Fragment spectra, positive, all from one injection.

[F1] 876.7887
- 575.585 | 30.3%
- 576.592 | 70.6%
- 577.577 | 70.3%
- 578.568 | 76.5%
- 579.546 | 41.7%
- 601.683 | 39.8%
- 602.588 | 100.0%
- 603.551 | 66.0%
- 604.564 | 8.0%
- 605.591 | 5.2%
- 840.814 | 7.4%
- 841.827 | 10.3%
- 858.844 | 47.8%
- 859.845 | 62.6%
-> Ion formula probably C55H104NO6+. What was isolated is the M+2 isotope of that ion. Elutes at 1660 s.

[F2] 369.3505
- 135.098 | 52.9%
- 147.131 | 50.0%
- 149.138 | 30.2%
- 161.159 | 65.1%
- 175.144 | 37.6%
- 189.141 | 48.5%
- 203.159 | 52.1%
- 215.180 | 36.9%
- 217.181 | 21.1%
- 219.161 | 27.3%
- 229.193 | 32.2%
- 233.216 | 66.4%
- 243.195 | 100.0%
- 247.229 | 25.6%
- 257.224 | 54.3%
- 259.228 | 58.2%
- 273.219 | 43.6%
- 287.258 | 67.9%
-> Ion formula C27H45+; adduct and structure open. A better scan would help confirm this. Much of the strong signal is not assigned to this ion. Elutes at 1662 s.

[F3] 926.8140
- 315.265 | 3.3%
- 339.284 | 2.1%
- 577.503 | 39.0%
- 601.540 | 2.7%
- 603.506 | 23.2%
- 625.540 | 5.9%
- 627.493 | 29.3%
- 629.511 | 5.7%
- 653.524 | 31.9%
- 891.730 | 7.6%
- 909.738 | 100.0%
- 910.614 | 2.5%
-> Ion formula probably C59H108NO6+. Much of the strong signal is not assigned to this ion. Elutes at 1666 s.

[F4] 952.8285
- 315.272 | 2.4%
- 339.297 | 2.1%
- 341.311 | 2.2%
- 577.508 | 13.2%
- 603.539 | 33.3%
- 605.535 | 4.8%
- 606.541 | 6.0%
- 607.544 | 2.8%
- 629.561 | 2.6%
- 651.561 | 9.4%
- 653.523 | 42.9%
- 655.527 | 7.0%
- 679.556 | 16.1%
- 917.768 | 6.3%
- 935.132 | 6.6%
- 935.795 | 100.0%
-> Ion formula C61H110NO6+; adduct and structure open. A better scan would help confirm this. Elutes at 1667 s.

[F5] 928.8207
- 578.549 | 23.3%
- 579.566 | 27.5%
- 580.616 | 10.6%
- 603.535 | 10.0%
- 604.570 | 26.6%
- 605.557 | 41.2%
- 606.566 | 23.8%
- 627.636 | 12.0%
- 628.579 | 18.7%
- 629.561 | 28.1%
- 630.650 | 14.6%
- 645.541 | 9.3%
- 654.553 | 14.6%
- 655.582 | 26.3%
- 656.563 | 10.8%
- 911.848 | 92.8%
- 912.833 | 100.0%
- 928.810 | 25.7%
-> Ion formula probably C59H108NO6+. What was isolated is the M+2 isotope of that ion. Elutes at 1670 s.

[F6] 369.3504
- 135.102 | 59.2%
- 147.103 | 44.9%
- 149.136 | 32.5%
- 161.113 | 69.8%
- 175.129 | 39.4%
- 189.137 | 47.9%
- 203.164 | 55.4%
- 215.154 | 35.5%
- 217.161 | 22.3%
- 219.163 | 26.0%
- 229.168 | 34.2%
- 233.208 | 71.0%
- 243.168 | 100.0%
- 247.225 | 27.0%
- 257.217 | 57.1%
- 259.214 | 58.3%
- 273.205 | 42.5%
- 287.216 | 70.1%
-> Ion formula probably C27H45+. A better scan would help confirm this. Much of the strong signal is not assigned to this ion. Elutes at 1671 s.

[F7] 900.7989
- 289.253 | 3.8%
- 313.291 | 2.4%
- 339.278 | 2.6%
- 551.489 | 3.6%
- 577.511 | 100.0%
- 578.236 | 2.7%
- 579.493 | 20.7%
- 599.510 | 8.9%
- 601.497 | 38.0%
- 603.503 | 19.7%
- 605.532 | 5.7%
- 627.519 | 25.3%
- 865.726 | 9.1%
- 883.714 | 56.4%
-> Ion formula C57H106NO6+; adduct and structure open. Elutes at 1671 s.

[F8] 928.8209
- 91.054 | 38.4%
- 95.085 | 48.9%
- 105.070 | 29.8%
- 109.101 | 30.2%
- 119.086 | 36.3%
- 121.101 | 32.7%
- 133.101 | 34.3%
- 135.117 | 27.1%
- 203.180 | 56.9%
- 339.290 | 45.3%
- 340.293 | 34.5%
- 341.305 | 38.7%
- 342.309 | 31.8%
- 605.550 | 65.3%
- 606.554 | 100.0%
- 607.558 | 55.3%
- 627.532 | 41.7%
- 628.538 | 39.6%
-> Ion formula probably C59H108NO6+. What was isolated is the M+2 isotope of that ion. Elutes at 1672 s.

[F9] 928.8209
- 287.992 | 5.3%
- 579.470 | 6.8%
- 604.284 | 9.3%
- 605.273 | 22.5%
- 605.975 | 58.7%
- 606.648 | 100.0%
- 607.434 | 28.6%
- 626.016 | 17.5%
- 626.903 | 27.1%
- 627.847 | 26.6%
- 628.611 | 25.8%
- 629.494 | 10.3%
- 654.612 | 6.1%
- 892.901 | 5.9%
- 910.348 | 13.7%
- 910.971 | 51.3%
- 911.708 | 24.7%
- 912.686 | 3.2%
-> Ion formula probably C59H108NO6+. What was isolated is the M+2 isotope of that ion. Elutes at 1672 s.

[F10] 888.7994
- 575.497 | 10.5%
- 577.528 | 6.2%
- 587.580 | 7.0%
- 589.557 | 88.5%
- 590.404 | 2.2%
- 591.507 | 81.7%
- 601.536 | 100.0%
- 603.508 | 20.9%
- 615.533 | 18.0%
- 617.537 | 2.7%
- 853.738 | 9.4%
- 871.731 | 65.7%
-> Ion formula C56H106NO6+; adduct and structure open. A better scan would help confirm this. Elutes at 1673 s.

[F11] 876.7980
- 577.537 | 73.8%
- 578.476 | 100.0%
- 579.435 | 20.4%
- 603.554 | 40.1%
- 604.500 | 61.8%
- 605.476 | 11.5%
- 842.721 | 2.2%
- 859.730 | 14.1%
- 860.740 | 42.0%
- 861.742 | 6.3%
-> Ion formula probably C55H106NO6+. Elutes at 1674 s.

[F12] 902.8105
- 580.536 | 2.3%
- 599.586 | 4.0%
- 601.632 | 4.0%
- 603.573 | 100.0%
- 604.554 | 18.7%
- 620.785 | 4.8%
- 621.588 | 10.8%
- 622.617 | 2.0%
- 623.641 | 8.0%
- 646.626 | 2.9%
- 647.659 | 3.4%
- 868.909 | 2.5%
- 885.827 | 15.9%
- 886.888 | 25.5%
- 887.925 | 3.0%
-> Ion formula probably C57H108NO6+. A better scan would help confirm this. Elutes at 1675 s.

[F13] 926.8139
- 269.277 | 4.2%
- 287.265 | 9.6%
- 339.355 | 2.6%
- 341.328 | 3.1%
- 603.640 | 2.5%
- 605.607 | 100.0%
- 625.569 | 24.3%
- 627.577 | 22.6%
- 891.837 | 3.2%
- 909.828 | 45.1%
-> Ion formula C59H108NO6+; adduct and structure open. A better scan would help confirm this. Elutes at 1676 s.

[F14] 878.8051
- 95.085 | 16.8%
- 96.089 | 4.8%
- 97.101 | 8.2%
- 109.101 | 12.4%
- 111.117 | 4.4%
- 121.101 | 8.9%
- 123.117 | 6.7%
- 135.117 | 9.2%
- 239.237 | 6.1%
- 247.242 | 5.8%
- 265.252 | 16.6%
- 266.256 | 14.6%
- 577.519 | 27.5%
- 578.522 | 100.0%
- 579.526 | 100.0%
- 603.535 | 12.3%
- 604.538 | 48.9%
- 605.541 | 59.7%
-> Ion formula C55H106NO6+; adduct and structure open. What was isolated is the M+2 isotope of that ion. Elutes at 1676 s.

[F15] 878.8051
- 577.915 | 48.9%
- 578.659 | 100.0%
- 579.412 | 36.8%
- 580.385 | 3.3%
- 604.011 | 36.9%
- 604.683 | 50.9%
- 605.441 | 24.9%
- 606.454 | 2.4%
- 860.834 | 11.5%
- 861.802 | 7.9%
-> Ion formula probably C55H106NO6+. What was isolated is the M+2 isotope of that ion. Elutes at 1676 s.

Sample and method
Sample origin: Homo sapiens
Study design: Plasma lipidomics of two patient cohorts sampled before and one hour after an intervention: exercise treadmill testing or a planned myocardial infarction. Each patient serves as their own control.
Sample: material: plasma; method: LC-MS positive mode, Orbitrap Velos, CSH column; extract: modified Folch chloroform/methanol
Title: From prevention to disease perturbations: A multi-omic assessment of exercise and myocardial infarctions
